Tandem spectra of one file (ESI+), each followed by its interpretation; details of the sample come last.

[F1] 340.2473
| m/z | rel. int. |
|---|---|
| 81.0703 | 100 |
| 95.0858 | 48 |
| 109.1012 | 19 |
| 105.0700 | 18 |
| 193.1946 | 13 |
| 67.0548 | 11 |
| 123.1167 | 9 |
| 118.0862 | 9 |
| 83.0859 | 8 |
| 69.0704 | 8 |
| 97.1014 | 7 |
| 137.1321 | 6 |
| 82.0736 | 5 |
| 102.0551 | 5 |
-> By mass alone: 137.1321 C10H17+, 123.1167 C9H15+, 118.0862 C5H12NO2+, 109.1012 C8H13+, 105.0700 C8H9+, 102.0551 C4H8NO2+, 97.1014 C7H13+, 95.0858 C7H11+, 83.0859 C6H11+. No formula scored well. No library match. Elutes at 52.0 min.

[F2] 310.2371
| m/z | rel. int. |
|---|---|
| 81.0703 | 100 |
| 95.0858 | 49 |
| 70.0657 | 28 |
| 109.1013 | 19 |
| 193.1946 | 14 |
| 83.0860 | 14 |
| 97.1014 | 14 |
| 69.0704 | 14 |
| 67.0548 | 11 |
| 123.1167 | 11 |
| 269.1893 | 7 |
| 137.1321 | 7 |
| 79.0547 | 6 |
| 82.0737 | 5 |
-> By mass alone: 137.1321 C10H17+, 123.1167 C9H15+, 109.1013 C8H13+, 97.1014 C7H13+, 95.0858 C7H11+. No formula scored well. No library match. Elutes at 52.0 min.

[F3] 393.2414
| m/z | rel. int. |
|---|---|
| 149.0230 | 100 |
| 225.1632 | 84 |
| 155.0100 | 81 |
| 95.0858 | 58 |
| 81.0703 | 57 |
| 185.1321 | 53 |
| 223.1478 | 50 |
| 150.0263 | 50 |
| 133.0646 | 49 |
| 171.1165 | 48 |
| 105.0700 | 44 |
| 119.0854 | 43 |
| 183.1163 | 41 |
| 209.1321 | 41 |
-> By mass alone: 171.1165 C13H15+, 119.0854 C9H11+, 105.0700 C8H9+, 95.0858 C7H11+. No formula scored well. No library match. Elutes at 52.0 min.

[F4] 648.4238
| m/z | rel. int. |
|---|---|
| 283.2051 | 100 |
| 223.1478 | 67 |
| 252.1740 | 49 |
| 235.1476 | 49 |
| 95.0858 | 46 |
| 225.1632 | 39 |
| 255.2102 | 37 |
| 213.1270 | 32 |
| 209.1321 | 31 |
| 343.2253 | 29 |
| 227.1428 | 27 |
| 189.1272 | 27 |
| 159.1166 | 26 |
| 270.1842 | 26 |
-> By mass alone: 159.1166 C12H15+, 95.0858 C7H11+. No formula scored well. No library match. Elutes at 52.0 min.

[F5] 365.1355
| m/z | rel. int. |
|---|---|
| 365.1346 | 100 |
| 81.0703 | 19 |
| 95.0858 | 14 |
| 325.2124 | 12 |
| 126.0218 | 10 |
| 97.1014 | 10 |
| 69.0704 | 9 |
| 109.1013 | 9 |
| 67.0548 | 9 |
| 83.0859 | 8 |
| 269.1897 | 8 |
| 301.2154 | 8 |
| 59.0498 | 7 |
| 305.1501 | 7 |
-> By mass alone: 109.1013 C8H13+, 97.1014 C7H13+, 95.0858 C7H11+. No formula scored well. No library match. Elutes at 52.0 min.

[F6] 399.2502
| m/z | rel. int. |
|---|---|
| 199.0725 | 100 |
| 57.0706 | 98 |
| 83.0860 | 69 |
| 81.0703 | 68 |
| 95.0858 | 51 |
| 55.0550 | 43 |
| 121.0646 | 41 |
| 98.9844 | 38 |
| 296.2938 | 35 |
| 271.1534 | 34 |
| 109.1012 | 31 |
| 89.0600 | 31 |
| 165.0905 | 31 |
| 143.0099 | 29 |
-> By mass alone: 121.0646 C8H9O+, 109.1012 C8H13+, 95.0858 C7H11+, 89.0600 C4H9O2+. No formula scored well. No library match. Elutes at 52.1 min.

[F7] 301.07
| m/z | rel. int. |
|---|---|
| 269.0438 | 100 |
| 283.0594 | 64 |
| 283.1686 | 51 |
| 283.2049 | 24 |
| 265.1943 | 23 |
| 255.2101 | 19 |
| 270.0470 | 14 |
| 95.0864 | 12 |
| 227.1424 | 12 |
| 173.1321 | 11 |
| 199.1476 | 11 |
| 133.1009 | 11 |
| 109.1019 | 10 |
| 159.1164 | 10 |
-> No formula scored well. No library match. Elutes at 52.1 min.

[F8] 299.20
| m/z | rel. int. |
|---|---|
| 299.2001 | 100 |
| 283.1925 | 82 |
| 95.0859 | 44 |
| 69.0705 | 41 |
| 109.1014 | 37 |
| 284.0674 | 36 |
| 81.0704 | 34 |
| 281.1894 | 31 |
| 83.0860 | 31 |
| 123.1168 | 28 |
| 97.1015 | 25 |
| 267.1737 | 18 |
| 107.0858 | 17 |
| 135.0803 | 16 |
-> By mass alone: 135.0803 C9H11O+, 123.1168 C9H15+, 109.1014 C8H13+, 107.0858 C8H11+, 97.1015 C7H13+. No formula scored well. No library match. Elutes at 52.1 min.

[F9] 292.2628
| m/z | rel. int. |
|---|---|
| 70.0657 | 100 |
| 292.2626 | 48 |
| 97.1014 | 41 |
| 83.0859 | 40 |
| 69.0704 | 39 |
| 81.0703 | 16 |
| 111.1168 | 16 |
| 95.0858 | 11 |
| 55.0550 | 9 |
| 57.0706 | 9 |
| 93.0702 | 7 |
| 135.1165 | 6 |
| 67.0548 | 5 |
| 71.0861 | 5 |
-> By mass alone: 135.1165 C10H15+, 111.1168 C8H15+, 97.1014 C7H13+, 95.0858 C7H11+, 93.0702 C7H9+. No formula scored well. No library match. Elutes at 52.1 min.

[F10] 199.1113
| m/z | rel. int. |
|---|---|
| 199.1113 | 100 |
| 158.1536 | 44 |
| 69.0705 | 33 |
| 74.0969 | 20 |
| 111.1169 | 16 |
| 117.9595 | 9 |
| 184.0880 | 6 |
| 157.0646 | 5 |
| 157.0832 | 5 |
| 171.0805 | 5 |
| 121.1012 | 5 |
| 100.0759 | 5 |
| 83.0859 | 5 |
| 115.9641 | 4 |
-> By mass alone: 111.1169 C8H15+. No formula scored well. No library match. Elutes at 52.1 min.

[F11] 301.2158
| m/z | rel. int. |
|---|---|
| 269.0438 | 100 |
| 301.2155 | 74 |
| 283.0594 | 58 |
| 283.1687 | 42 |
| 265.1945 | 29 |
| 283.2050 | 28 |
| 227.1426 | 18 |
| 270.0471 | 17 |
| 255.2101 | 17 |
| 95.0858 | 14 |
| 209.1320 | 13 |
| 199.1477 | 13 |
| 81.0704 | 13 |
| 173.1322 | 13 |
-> By mass alone: 173.1322 C13H17+, 95.0858 C7H11+. No formula scored well. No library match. Elutes at 52.1 min.

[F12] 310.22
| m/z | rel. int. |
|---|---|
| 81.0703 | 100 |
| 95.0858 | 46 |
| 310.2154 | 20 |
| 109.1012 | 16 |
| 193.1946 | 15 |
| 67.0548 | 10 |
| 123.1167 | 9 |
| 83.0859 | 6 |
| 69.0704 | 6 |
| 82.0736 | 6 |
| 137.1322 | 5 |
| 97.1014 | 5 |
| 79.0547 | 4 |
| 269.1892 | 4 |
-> By mass alone: 137.1322 C10H17+, 123.1167 C9H15+, 109.1012 C8H13+, 97.1014 C7H13+, 95.0858 C7H11+. No formula scored well. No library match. Elutes at 52.1 min.

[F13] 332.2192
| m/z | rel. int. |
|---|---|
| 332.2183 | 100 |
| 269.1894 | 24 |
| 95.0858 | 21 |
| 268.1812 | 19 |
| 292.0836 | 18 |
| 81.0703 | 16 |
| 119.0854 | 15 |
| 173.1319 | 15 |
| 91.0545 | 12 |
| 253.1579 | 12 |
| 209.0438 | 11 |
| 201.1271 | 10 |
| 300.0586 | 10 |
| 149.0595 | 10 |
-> By mass alone: 119.0854 C9H11+, 95.0858 C7H11+, 91.0545 C7H7+, 81.0703 C6H9+. No formula scored well. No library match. Elutes at 52.1 min.

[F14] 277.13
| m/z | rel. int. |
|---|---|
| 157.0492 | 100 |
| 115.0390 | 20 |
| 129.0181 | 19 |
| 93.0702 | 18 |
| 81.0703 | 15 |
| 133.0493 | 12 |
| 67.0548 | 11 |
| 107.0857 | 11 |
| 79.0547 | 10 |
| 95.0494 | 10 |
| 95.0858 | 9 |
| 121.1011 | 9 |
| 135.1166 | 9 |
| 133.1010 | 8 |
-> By mass alone: 135.1166 C10H15+, 133.1010 C10H13+, 129.0181 C5H5O4+, 115.0390 C5H7O3+, 107.0857 C8H11+, 95.0858 C7H11+, 95.0494 C6H7O+, 93.0702 C7H9+. No formula scored well. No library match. Elutes at 52.1 min.

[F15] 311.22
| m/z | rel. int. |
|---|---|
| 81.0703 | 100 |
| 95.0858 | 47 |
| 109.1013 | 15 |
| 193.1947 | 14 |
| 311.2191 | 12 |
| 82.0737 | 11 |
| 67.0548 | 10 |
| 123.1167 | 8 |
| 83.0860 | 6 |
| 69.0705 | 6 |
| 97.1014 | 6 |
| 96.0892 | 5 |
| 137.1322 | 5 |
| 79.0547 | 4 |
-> By mass alone: 137.1322 C10H17+, 123.1167 C9H15+, 109.1013 C8H13+, 97.1014 C7H13+, 95.0858 C7H11+. No formula scored well. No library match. Elutes at 52.1 min.

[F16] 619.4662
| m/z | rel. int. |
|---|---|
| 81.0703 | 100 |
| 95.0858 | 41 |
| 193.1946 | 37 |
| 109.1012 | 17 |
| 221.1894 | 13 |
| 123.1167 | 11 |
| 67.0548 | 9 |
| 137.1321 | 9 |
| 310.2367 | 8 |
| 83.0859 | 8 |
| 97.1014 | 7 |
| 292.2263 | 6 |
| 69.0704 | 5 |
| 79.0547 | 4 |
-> By mass alone: 137.1321 C10H17+, 123.1167 C9H15+, 109.1012 C8H13+, 97.1014 C7H13+, 95.0858 C7H11+. No formula scored well. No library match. Elutes at 52.1 min.

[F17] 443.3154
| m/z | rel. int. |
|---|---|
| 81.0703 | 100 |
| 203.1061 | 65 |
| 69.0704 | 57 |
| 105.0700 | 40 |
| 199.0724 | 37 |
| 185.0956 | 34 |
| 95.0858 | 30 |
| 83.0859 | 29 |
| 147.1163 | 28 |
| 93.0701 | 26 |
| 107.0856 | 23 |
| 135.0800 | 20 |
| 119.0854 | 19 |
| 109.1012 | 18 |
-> By mass alone: 147.1163 C11H15+, 135.0800 C9H11O+, 119.0854 C9H11+, 109.1012 C8H13+, 107.0856 C8H11+, 105.0700 C8H9+, 95.0858 C7H11+, 93.0701 C7H9+, 83.0859 C6H11+. No formula scored well. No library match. Elutes at 52.1 min.

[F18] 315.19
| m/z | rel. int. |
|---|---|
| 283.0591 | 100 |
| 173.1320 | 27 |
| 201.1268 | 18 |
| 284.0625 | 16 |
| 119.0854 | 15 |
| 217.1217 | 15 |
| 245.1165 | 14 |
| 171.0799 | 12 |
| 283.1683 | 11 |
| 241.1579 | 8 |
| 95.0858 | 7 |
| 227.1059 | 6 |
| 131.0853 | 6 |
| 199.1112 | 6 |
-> By mass alone: 173.1320 C13H17+, 131.0853 C10H11+, 119.0854 C9H11+, 95.0858 C7H11+. No formula scored well. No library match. Elutes at 52.2 min.

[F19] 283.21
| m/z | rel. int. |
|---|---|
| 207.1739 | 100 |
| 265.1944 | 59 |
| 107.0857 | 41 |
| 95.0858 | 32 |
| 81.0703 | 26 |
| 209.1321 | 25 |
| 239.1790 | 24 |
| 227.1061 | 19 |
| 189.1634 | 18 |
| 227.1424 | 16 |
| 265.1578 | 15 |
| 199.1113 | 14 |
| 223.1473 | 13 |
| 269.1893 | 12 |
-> By mass alone: 107.0857 C8H11+, 95.0858 C7H11+. No formula scored well. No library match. Elutes at 52.2 min.

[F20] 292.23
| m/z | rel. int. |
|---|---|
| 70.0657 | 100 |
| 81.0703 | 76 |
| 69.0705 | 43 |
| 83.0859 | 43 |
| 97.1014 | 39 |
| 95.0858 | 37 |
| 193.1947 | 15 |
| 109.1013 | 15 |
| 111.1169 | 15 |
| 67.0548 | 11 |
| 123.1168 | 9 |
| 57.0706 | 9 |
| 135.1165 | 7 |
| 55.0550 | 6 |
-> No formula scored well. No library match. Elutes at 52.2 min.

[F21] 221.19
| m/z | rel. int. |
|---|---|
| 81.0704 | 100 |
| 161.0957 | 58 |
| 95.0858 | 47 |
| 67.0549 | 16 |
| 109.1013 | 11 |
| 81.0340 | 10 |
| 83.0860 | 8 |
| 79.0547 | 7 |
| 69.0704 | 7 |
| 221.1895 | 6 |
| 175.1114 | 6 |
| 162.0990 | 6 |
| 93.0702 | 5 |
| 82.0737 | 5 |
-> By mass alone: 109.1013 C8H13+, 95.0858 C7H11+. No formula scored well. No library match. Elutes at 52.2 min.

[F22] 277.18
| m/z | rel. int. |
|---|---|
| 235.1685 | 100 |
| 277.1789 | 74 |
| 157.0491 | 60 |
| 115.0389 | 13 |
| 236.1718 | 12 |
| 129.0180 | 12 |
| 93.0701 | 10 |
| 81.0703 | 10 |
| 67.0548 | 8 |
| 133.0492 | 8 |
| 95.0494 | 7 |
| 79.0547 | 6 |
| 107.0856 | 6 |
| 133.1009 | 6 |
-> By mass alone: 133.1009 C10H13+, 115.0389 C5H7O3+, 107.0856 C8H11+, 95.0494 C6H7O+, 93.0701 C7H9+. No formula scored well. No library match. Elutes at 52.2 min.

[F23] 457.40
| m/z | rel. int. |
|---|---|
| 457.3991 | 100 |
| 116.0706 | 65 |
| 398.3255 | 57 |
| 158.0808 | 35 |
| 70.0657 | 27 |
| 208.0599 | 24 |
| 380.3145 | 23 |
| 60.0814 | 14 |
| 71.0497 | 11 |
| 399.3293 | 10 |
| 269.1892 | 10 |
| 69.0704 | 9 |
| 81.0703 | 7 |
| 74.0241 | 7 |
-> By mass alone: 158.0808 C7H12NO3+, 116.0706 C5H10NO2+. No formula scored well. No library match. Elutes at 52.2 min.

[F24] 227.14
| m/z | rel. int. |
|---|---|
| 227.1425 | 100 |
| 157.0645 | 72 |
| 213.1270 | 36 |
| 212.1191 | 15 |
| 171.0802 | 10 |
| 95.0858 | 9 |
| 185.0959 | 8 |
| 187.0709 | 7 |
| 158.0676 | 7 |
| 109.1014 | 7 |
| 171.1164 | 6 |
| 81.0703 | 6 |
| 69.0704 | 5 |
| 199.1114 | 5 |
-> By mass alone: 171.1164 C13H15+, 109.1014 C8H13+, 95.0858 C7H11+. No formula scored well. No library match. Elutes at 52.2 min.

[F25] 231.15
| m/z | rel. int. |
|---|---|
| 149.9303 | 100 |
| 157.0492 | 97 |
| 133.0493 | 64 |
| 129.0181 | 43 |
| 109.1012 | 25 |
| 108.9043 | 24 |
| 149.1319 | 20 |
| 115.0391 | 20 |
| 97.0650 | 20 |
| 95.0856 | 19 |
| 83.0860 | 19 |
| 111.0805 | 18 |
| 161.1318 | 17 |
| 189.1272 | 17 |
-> By mass alone: 149.1319 C11H17+, 111.0805 C7H11O+, 109.1012 C8H13+, 97.0650 C6H9O+, 95.0856 C7H11+. No formula scored well. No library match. Elutes at 52.2 min.

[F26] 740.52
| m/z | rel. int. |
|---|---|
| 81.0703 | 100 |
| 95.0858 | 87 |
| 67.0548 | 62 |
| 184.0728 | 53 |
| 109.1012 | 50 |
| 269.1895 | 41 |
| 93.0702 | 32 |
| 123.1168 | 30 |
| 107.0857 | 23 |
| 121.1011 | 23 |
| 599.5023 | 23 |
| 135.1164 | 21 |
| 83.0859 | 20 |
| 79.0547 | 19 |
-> By mass alone: 135.1164 C10H15+, 123.1168 C9H15+, 109.1012 C8H13+, 107.0857 C8H11+, 95.0858 C7H11+, 93.0702 C7H9+. No formula scored well. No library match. Elutes at 52.2 min.

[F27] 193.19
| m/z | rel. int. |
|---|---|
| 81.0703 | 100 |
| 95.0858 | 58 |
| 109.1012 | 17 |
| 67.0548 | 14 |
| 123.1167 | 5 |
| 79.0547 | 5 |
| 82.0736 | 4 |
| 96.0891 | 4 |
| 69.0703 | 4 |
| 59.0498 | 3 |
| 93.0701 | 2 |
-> No formula scored well. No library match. Elutes at 52.2 min.

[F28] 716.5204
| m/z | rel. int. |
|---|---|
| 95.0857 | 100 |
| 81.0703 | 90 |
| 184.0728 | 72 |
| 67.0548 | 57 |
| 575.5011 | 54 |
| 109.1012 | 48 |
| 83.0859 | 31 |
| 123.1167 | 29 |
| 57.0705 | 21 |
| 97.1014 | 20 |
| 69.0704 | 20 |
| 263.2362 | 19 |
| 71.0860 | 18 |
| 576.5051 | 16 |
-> By mass alone: 123.1167 C9H15+, 109.1012 C8H13+, 97.1014 C7H13+, 95.0857 C7H11+, 83.0859 C6H11+. No formula scored well. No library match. Elutes at 52.3 min.

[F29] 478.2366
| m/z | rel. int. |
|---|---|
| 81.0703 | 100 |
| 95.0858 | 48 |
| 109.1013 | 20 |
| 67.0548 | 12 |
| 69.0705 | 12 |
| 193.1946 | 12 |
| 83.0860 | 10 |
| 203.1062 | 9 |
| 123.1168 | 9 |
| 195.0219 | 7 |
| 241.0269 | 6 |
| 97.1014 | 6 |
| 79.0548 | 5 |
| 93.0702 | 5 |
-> By mass alone: 123.1168 C9H15+, 109.1013 C8H13+, 97.1014 C7H13+, 95.0858 C7H11+, 93.0702 C7H9+. No formula scored well. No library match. Elutes at 52.3 min.

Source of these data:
Source: Aspergillus wentii
Acquired on: Q Exactive
Study design: Fungal artificial chromosome mass spectrometry (FAC-MS) study in which Aspergillus species extracts are used to detect metabolites from heterologously expressed biosynthetic gene clusters. Runs cover A. aculeatus, A. terreus and A. wentii, four each.
Title: FAC-MS A terreus
Keywords: FAC-MS
Repository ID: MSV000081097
